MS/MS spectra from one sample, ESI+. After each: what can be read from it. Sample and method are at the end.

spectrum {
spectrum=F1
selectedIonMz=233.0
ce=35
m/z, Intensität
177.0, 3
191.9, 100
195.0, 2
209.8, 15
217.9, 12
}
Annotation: Reads as inorganic or metal-containing ion. It comes off at 10.6 min.

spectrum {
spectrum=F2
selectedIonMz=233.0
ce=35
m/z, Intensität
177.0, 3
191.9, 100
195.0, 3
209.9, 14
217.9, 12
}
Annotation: Reads as inorganic or metal-containing ion. This scan alone may not settle the call. It comes off at 10.7 min.

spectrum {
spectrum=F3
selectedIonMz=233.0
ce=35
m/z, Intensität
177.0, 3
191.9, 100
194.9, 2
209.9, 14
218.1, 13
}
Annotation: Reads as inorganic or metal-containing ion. It comes off at 10.7 min.

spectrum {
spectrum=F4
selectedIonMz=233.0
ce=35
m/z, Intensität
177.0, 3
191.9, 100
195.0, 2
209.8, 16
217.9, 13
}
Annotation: Reads as inorganic or metal-containing ion. It comes off at 10.7 min.

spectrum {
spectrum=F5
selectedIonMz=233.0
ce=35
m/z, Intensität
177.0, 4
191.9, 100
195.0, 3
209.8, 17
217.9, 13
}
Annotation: Reads as inorganic or metal-containing ion. It comes off at 10.8 min.

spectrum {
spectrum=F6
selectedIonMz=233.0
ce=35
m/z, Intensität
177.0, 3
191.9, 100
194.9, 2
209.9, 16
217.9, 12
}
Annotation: Reads as inorganic or metal-containing ion. It comes off at 10.8 min.

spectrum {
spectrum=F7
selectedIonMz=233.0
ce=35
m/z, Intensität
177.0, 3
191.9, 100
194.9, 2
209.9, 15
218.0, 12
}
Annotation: Reads as inorganic or metal-containing ion. It comes off at 10.9 min.

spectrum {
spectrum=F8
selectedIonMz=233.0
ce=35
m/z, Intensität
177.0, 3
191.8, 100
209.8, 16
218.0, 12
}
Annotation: Reads as inorganic or metal-containing ion. This scan alone may not settle the call. It comes off at 10.9 min.

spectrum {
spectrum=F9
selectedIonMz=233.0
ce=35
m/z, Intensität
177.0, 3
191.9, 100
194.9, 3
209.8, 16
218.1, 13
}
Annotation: Reads as inorganic or metal-containing ion. It comes off at 11.0 min.

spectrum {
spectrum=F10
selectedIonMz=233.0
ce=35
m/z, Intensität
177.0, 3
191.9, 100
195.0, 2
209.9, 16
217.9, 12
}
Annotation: Reads as inorganic or metal-containing ion. It comes off at 11.0 min.

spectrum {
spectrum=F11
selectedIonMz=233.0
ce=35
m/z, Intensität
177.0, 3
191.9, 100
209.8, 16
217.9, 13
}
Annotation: Reads as inorganic or metal-containing ion. It comes off at 11.0 min.

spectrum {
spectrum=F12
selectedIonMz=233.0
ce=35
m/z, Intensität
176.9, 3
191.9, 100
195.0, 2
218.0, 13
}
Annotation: Reads as inorganic or metal-containing ion. It comes off at 11.1 min.

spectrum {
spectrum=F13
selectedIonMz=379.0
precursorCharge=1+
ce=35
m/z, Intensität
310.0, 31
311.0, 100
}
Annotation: Reads as inorganic or metal-containing ion. This scan alone may not settle the call. It comes off at 11.1 min.

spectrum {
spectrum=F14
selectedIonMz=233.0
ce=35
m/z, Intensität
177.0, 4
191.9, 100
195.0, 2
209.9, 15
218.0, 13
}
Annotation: Reads as inorganic or metal-containing ion. It comes off at 11.2 min.

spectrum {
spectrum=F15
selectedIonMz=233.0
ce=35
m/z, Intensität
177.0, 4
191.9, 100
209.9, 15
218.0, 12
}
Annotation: Reads as inorganic or metal-containing ion. This scan alone may not settle the call. It comes off at 11.2 min.

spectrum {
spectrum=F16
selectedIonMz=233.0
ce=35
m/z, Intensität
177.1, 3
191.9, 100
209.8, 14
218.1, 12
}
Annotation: Reads as inorganic or metal-containing ion. It comes off at 11.3 min.

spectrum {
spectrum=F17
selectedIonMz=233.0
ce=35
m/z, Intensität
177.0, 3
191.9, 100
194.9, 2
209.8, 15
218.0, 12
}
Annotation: Reads as inorganic or metal-containing ion. It comes off at 11.6 min.

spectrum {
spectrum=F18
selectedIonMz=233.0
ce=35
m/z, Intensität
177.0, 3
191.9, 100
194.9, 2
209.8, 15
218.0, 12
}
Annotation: Reads as inorganic or metal-containing ion. It comes off at 11.7 min.

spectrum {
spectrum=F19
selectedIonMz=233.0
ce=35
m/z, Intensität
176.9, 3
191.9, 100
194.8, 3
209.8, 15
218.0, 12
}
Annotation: Reads as inorganic or metal-containing ion. It comes off at 11.8 min.

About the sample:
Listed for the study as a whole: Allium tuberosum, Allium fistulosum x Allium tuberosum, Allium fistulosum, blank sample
Acquired on: LTQ-FT (Thermo Fisher Scientific)
This injection: cultivar: Nissatonegi; tissue: leaf; organism: Allium fistulosum
Project: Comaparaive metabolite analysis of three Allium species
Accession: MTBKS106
